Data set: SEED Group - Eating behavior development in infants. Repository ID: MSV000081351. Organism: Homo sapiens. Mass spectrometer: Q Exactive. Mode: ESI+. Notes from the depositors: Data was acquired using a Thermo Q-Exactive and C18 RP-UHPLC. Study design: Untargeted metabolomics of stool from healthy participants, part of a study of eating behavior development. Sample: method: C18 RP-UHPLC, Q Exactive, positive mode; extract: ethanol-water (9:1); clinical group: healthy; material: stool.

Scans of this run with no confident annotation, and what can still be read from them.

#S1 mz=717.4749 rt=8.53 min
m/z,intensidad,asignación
57.0339,574,C3H5O+
57.0703,1796,C4H9+
59.0495,5151,C3H7O+
69.0702,567,C5H9+
71.0857,1881,C5H11+
73.0285,1155,C3H5O2+
73.0649,909,C4H9O+
80.0544,557,
81.0311,818,C3H6NaO+
81.0700,705,C6H9+
83.0855,438,C6H11+
85.1012,1854,C6H13+
87.0441,2485,C4H7O2+
89.0597,10000,C4H9O2+
93.0700,660,C7H9+
95.0854,712,C7H11+
97.1012,627,C7H13+
102.0675,602,
105.0697,447,C8H9+
107.0854,468,C8H11+
115.0755,599,C6H11O2+
117.0909,2078,C6H13O2+
131.0699,553,C6H11O3+
133.0858,5015,
175.1337,600,C9H19O3+
177.1120,1854,C8H17O4+
447.3469,1054,
717.4759,3523,precursor
Interpretation: Ion C36H70NaO12+, likely [M+Na]+ of C36H70O12; structure open. A better scan would help confirm this. (p = 0.78).
Ranked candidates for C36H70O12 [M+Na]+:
- CCCCCCCCCCCCCCCCCC(=O)OCCOCCOCCOCCOCCOCCOCCOCCOCC(=O)O 0.35
- something else 0.65

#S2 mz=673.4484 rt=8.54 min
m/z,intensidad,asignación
55.0546,148,C4H7+
57.0704,276,C4H9+
59.0495,370,C3H7O+
67.0545,171,C5H7+
69.0700,189,C5H9+
71.0859,290,C5H11+
73.0285,201,C3H5O2+
73.0650,151,C4H9O+
81.0700,342,C6H9+
87.0441,406,C4H7O2+
89.0597,1503,C4H9O2+
93.0699,201,C7H9+
95.0852,312,C7H11+
109.1011,312,C8H13+
113.0595,154,C6H9O2+
133.0859,577,
133.1013,151,
135.1167,155,C10H15+
177.1118,284,C8H17O4+
305.1562,94,C12H26NaO7+
331.1723,95,C14H28NaO7+
349.1837,243,C14H30NaO8+
363.1624,1293,C14H28NaO9+
389.1755,157,
407.1880,967,C16H32NaO10+
615.4437,865,
616.4460,140,
673.4493,10000,precursor
Interpretation: Tentatively CCCCCCCCCCCCCCCCCC(=O)OCCOCCOCCOCCOCCOCCOCCOCC(=O)O or a related isomer (C34H66O11, [M+Na]+). A better scan would help confirm this. (p = 0.70).
Ranked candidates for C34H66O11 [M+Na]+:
- CCCCCCCCCCCCCCCCCC(=O)OCCOCCOCCOCCOCCOCCOCCOCC(=O)O 0.70
- something else 0.30

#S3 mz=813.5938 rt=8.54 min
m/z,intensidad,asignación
57.0704,647,C4H9+
59.0495,853,C3H7O+
67.0545,456,C5H7+
69.0701,317,
71.0857,854,C5H11+
73.0649,353,
79.0544,423,C6H7+
81.0700,707,C6H9+
85.1011,465,C6H13+
87.0441,1315,C4H7O2+
89.0597,5083,C4H9O2+
91.0543,530,C7H7+
93.0700,466,C7H9+
95.0856,796,C7H11+
105.0696,408,C8H9+
107.0853,339,
109.1010,387,
117.0910,448,C6H13O2+
121.1012,427,C9H13+
131.0853,373,
133.0858,2800,
171.1380,471,C10H19O2+
177.1115,653,C8H17O4+
184.0730,333,
227.2007,623,C14H27O2+
311.2937,10000,C20H39O2+
312.2970,1189,
447.3453,350,
Interpretation: Tentative composition C42H85O14+. This ion alone may not settle the call. (p = 0.58)

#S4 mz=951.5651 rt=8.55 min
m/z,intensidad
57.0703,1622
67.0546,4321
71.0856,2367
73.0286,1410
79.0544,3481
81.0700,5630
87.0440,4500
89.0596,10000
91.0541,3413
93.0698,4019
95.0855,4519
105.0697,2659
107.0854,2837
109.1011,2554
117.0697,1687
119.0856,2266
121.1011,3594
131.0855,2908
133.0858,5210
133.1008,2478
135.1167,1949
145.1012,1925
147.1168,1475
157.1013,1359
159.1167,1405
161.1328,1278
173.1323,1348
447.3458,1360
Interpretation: Low-mass fragments fit 173.1323 C13H17+, 161.1328 C12H17+, 159.1167 C12H15+, 157.1013 C12H13+, 147.1168 C11H15+, 145.1012 C11H13+, 135.1167 C10H15+, 131.0855 C10H11+, 121.1011 C9H13+, 119.0856 C9H11+, 117.0697 C9H9+, 109.1011 C8H13+, 107.0854 C8H11+, 105.0697 C8H9+, 95.0855 C7H11+, 93.0698 C7H9+, 91.0541 C7H7+, 89.0596 C4H9O2+, 87.0440 C4H7O2+, 81.0700 C6H9+, 79.0544 C6H7+, 73.0286 C3H5O2+, 71.0856 C5H11+, 67.0546 C5H7+, 57.0703 C4H9+.

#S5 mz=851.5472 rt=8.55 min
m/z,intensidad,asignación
57.0703,1552,C4H9+
59.0496,1187,C3H7O+
67.0545,2891,C5H7+
69.0702,1239,C5H9+
71.0858,2382,C5H11+
73.0286,1134,C3H5O2+
73.0649,1066,C4H9O+
79.0544,1938,C6H7+
81.0699,2595,C6H9+
85.1011,1635,C6H13+
87.0440,4436,C4H7O2+
89.0596,10000,C4H9O2+
91.0541,1948,C7H7+
93.0698,2356,C7H9+
95.0854,3213,C7H11+
105.0698,1497,C8H9+
107.0858,1792,C8H11+
109.1010,1416,C8H13+
117.0698,1182,C9H9+
119.0853,1310,C9H11+
121.1007,1642,C9H13+
131.0851,1788,C10H11+
133.0858,5869,
133.1005,1746,
135.1167,1219,C10H15+
145.1015,1089,C11H13+
177.1120,1489,C8H17O4+
447.3477,1022,C28H47O4+
Interpretation: Tentative composition C42H84KO14+. This ion alone may not settle the call. (p = 0.74)

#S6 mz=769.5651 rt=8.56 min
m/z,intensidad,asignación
57.0703,425,C4H9+
59.0495,321,
71.0857,589,C5H11+
73.0286,207,
73.0649,214,
81.0700,349,
83.0856,201,
85.1011,311,
87.0441,720,C4H7O2+
89.0596,3328,C4H9O2+
93.0698,225,
95.0854,351,
117.0911,231,
121.1010,217,
133.0858,1963,
171.1376,463,C10H19O2+
177.1120,481,C8H17O4+
227.2004,342,
228.2033,226,
311.2934,10000,C20H39O2+
312.2967,1142,
Interpretation: Tentatively CCCCCCCCCCCCCCCCCC(=O)OCCOCCOCCOCCOCCOCCOCCOCCOCCOCCOCCO or a related isomer (C40H80O13, [M+H]+). (p = 0.66).
Ranked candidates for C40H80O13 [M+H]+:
- CCCCCCCCCCCCCCCCCC(=O)OCCOCCOCCOCCOCCOCCOCCOCCOCCOCCOCCO 0.66
- something else 0.34

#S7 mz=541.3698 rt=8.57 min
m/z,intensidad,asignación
89.0595,73,
217.1044,132,C8H18NaO5+
231.0846,75,
257.0993,57,
275.1095,2681,C10H20NaO7+
276.1125,84,
483.3651,315,C26H52NaO6+ (C2H2O2 lost)
541.3705,10000,precursor
Interpretation: [M+Na]+ of C28H54O8; probably CCCCCCCCCCCCCCCCCC(=O)OCCOCCOCCOCCOCC(=O)O or a near isomer. (p = 0.79).
Ranked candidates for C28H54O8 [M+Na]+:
- CCCCCCCCCCCCCCCCCC(=O)OCCOCCOCCOCCOCC(=O)O 0.79
- something else 0.21

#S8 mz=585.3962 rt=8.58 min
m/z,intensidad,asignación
59.0496,153,C3H7O+
71.0857,80,C5H11+
81.0700,111,C6H9+
87.0441,75,
89.0596,315,C4H9O2+
95.0856,85,C7H11+
97.1014,76,
109.1011,129,C8H13+
133.0858,190,
261.1312,163,C10H22NaO6+
275.1095,1426,C10H20NaO7+
299.1383,1028,
301.1255,86,C12H22NaO7+
319.1357,1992,C12H24NaO8+
320.1382,85,
527.3898,292,C28H56NaO7+ (C2H2O2 lost)
541.3705,117,C28H54NaO8+ (C2H4O lost)
585.3969,10000,precursor
Interpretation: Tentatively CCCCCCCCCCCCCCCCCC(=O)OCCOCCOCCOCCOCCOCC(=O)O or a related isomer (C30H58O9, [M+Na]+). (p = 0.70).
Ranked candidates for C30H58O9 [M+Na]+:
- CCCCCCCCCCCCCCCCCC(=O)OCCOCCOCCOCCOCCOCC(=O)O 0.70
- something else 0.30

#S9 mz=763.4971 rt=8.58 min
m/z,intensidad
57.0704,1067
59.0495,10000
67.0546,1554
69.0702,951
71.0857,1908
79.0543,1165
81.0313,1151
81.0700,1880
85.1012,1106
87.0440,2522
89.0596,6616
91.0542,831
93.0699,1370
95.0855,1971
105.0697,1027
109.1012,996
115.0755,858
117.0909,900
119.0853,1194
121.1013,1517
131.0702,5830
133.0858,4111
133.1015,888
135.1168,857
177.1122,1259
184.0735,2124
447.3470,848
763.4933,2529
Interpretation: Low-mass fragments fit 135.1168 C10H15+, 131.0702 C6H11O3+, 121.1013 C9H13+, 119.0853 C9H11+, 117.0909 C6H13O2+, 115.0755 C6H11O2+, 109.1012 C8H13+, 105.0697 C8H9+, 95.0855 C7H11+, 93.0699 C7H9+, 91.0542 C7H7+, 89.0596 C4H9O2+, 87.0440 C4H7O2+, 85.1012 C6H13+, 81.0700 C6H9+, 79.0543 C6H7+, 71.0857 C5H11+, 69.0702 C5H9+, 67.0546 C5H7+, 59.0495 C3H7O+, 57.0704 C4H9+.

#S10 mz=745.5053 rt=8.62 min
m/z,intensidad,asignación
57.0703,1521,C4H9+
59.0495,4116,C3H7O+
67.0545,2163,C5H7+
69.0701,1425,C5H9+
71.0856,1820,C5H11+
73.0286,1104,C3H5O2+
73.0650,2305,C4H9O+
79.0544,1423,C6H7+
81.0700,3245,C6H9+
85.1013,1261,C6H13+
87.0441,2942,C4H7O2+
89.0597,8955,C4H9O2+
91.0540,1151,C7H7+
93.0698,1099,C7H9+
95.0854,2717,C7H11+
97.1011,988,C7H13+
105.0700,1247,C8H9+
107.0853,1403,C8H11+
109.1011,2070,C8H13+
119.0855,1300,C9H11+
121.1010,1549,C9H13+
133.0858,3909,
135.1168,1014,C10H15+
177.1121,1504,C8H17O4+
312.2968,1101,
369.3499,1727,
447.3477,1108,
745.5092,10000,precursor
Interpretation: Ion C38H74NaO12+, likely [M+Na]+ of C38H74O12; structure open. This ion alone may not settle the call. (p = 0.85)

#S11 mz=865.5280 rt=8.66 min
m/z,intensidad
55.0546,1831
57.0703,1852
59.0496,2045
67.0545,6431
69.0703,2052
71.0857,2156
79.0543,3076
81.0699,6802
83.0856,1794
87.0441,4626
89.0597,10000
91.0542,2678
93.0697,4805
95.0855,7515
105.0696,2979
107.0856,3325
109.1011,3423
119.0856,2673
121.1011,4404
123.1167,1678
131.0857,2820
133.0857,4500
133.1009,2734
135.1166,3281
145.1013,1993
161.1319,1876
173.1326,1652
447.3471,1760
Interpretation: Low-mass fragments fit 173.1326 C13H17+, 161.1319 C12H17+, 145.1013 C11H13+, 135.1166 C10H15+, 131.0857 C10H11+, 123.1167 C9H15+, 121.1011 C9H13+, 119.0856 C9H11+, 109.1011 C8H13+, 107.0856 C8H11+, 105.0696 C8H9+, 95.0855 C7H11+, 93.0697 C7H9+, 91.0542 C7H7+, 89.0597 C4H9O2+, 87.0441 C4H7O2+, 83.0856 C6H11+, 81.0699 C6H9+, 79.0543 C6H7+, 71.0857 C5H11+, 69.0703 C5H9+, 67.0545 C5H7+, 59.0496 C3H7O+, 57.0703 C4H9+, 55.0546 C4H7+.

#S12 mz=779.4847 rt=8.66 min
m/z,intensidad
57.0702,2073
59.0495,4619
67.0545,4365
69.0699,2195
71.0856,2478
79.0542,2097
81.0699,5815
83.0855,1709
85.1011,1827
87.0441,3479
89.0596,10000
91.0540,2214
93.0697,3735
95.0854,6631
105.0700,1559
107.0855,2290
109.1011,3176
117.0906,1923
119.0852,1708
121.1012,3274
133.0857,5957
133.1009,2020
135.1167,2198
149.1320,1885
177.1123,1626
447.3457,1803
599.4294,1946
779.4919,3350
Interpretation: Low-mass fragments fit 149.1320 C11H17+, 135.1167 C10H15+, 121.1012 C9H13+, 119.0852 C9H11+, 117.0906 C6H13O2+, 109.1011 C8H13+, 107.0855 C8H11+, 105.0700 C8H9+, 95.0854 C7H11+, 93.0697 C7H9+, 91.0540 C7H7+, 89.0596 C4H9O2+, 87.0441 C4H7O2+, 85.1011 C6H13+, 83.0855 C6H11+, 81.0699 C6H9+, 79.0542 C6H7+, 71.0856 C5H11+, 69.0699 C5H9+, 67.0545 C5H7+, 59.0495 C3H7O+, 57.0702 C4H9+.

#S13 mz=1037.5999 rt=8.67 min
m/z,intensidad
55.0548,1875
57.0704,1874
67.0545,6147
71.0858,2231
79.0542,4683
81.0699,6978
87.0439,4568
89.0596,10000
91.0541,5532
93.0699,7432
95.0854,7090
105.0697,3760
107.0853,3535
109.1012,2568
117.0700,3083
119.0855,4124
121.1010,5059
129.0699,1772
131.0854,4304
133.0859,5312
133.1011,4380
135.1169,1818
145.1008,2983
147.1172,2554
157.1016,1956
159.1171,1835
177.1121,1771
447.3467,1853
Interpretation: Low-mass fragments fit 159.1171 C12H15+, 157.1016 C12H13+, 147.1172 C11H15+, 145.1008 C11H13+, 135.1169 C10H15+, 131.0854 C10H11+, 129.0699 C10H9+, 121.1010 C9H13+, 119.0855 C9H11+, 117.0700 C9H9+, 109.1012 C8H13+, 107.0853 C8H11+, 105.0697 C8H9+, 95.0854 C7H11+, 93.0699 C7H9+, 91.0541 C7H7+, 89.0596 C4H9O2+, 87.0439 C4H7O2+, 81.0699 C6H9+, 79.0542 C6H7+, 71.0858 C5H11+, 67.0545 C5H7+, 57.0704 C4H9+, 55.0548 C4H7+.

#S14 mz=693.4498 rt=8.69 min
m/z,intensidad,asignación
57.0702,1906,C4H9+
59.0495,4182,C3H7O+
67.0544,2000,C5H7+
69.0700,2057,C5H9+
71.0857,1606,C5H11+
79.0544,1299,C6H7+
81.0698,4861,C6H9+
83.0856,2142,C6H11+
87.0441,2808,C4H7O2+
89.0597,10000,
93.0695,1917,C7H9+
95.0855,4792,C7H11+
97.0645,1202,C6H9O+
97.1008,1787,C7H13+
109.1013,3289,C8H13+
115.0755,3611,C6H11O2+
117.0908,1995,C6H13O2+
121.1010,1605,C9H13+
123.1166,1555,C9H15+
133.0856,4492,
133.1012,1189,
135.1165,1212,C10H15+
177.1119,1562,
447.3451,1398,
513.3904,3352,C31H54NaO4+ (C6H12O6 lost)
573.4097,3325,C33H58NaO6+ (C4H8O4 lost)
633.4343,3081,C35H62NaO8+ (C2H4O2 lost)
693.4536,8198,precursor
Interpretation: Ion C37H66NaO10+, likely [M+Na]+ of C37H66O10; structure open. (p = 0.77)

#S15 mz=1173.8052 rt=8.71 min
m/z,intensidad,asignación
67.0545,4895,C5H7+
71.0857,1954,C5H11+
73.0648,1212,C4H9O+
79.0543,4968,C6H7+
81.0699,5571,C6H9+
87.0441,5503,C4H7O2+
89.0596,10000,C4H9O2+
91.0543,5410,C7H7+
93.0698,5288,C7H9+
95.0855,4756,C7H11+
105.0699,3638,C8H9+
107.0854,3547,C8H11+
109.1010,2744,C8H13+
117.0697,3372,C9H9+
119.0854,3083,C9H11+
121.1011,2483,C9H13+
129.0698,2114,C10H9+
131.0856,3179,C10H11+
133.0856,3860,
133.1010,2986,
135.1170,2256,C10H15+
143.0853,2554,C11H11+
145.1007,3853,C11H13+
147.1166,2166,C11H15+
157.1013,3081,C12H13+
171.1171,2065,C13H15+
173.1321,1106,C13H17+
185.1319,1133,C14H17+
Interpretation: Ion C58H118NaO21+, likely [M+Na]+ of C58H118O21; structure open. This ion alone may not settle the call. (p = 0.73)

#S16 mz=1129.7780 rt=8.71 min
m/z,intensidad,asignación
57.0703,1938,C4H9+
59.0495,9302,C3H7O+
67.0545,4417,C5H7+
79.0543,3120,C6H7+
81.0700,6196,C6H9+
87.0440,4873,C4H7O2+
89.0596,10000,C4H9O2+
91.0541,4878,C7H7+
93.0697,4128,C7H9+
95.0856,4673,C7H11+
105.0697,3015,C8H9+
107.0853,2482,C8H11+
117.0696,2629,C9H9+
117.0912,1903,C6H13O2+
119.0851,2937,C9H11+
121.1011,2460,C9H13+
129.0700,2034,C10H9+
131.0854,3750,C10H11+
133.0856,4509,
133.1011,3418,
135.1169,2603,C10H15+
143.0854,2125,C11H11+
145.1013,3757,C11H13+
147.1166,2773,C11H15+
159.1165,1914,C12H15+
161.1329,1942,C12H17+
169.1005,2009,C13H13+
173.1328,1832,C13H17+
Interpretation: Ion C56H114NaO20+, likely [M+Na]+ of C56H114O20; structure open. This ion alone may not settle the call. (p = 0.73)

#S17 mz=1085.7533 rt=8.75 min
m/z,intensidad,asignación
67.0546,3743,C5H7+
79.0543,4355,C6H7+
81.0699,5186,C6H9+
85.1013,1460,C6H13+
87.0441,5005,C4H7O2+
89.0597,10000,C4H9O2+
91.0542,4329,C7H7+
93.0697,4929,C7H9+
95.0855,4646,C7H11+
105.0700,3484,C8H9+
107.0856,2074,C8H11+
109.1013,2317,C8H13+
117.0697,2235,C9H9+
119.0856,3618,C9H11+
121.1008,3948,C9H13+
129.0698,2089,C10H9+
131.0854,4648,C10H11+
133.0859,5176,
133.1017,2391,
135.1170,1783,C10H15+
145.1018,2891,C11H13+
147.1172,1729,C11H15+
155.0860,1763,C12H11+
157.1011,1964,C12H13+
159.1168,1985,C12H15+
171.1170,1870,C13H15+
173.1327,2021,C13H17+
447.3467,1588,C28H47O4+
Interpretation: Tentatively CCCCCCCCCCCCCCCCCCOCCOCCOCCOCCOCCOCCOCCOCCOCCOCCOCCOCCOCCOCCOCCOCCOCCOCCO or a related isomer (C54H110O19, [M+Na]+). Likely class: Organooxygen compounds. This ion alone may not settle the call. (p = 0.51)

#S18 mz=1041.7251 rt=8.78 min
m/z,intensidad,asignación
67.0544,3755,C5H7+
71.0857,3132,C5H11+
79.0542,3442,C6H7+
81.0699,5630,C6H9+
85.1012,1786,C6H13+
87.0440,5669,C4H7O2+
89.0597,10000,C4H9O2+
91.0542,4587,C7H7+
93.0697,3999,C7H9+
95.0853,4785,C7H11+
105.0697,2815,C8H9+
107.0853,2583,C8H11+
109.1010,1743,C8H13+
117.0698,1780,C9H9+
119.0855,2913,C9H11+
121.1011,3513,C9H13+
131.0853,3987,C10H11+
133.0859,5400,
133.1010,3416,
135.1168,1747,C10H15+
145.1014,2766,C11H13+
147.1167,2363,C11H15+
159.1168,1765,C12H15+
161.1326,961,C12H17+
169.1011,983,C13H13+
185.1325,1793,C14H17+
199.1473,1610,C15H19+
264.2682,1860,
Interpretation: Ion C52H106NaO18+, likely [M+Na]+ of C52H106O18; structure open. This ion alone may not settle the call. (p = 0.75)

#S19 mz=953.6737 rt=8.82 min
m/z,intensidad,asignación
57.0702,1630,C4H9+
59.0495,1514,C3H7O+
67.0544,2925,C5H7+
69.0701,1381,C5H9+
71.0857,1936,C5H11+
79.0543,2808,C6H7+
81.0699,3391,C6H9+
87.0440,4805,C4H7O2+
89.0596,10000,C4H9O2+
91.0543,2898,C7H7+
93.0698,3337,C7H9+
95.0487,1290,C6H7O+
95.0854,4045,C7H11+
105.0697,2668,C8H9+
107.0855,2118,C8H11+
109.1007,2043,C8H13+
117.0695,1508,C9H9+
119.0852,2321,C9H11+
121.1013,2417,C9H13+
129.0698,1147,C10H9+
131.0850,2091,C10H11+
133.0858,5137,
133.1011,1421,
135.1166,1323,C10H15+
145.1008,2126,C11H13+
147.1165,1260,C11H15+
177.1113,1161,C8H17O4+
447.3455,1405,
Interpretation: Ion C48H98NaO16+, likely [M+Na]+ of C48H98O16; structure open. This ion alone may not settle the call. (p = 0.76)
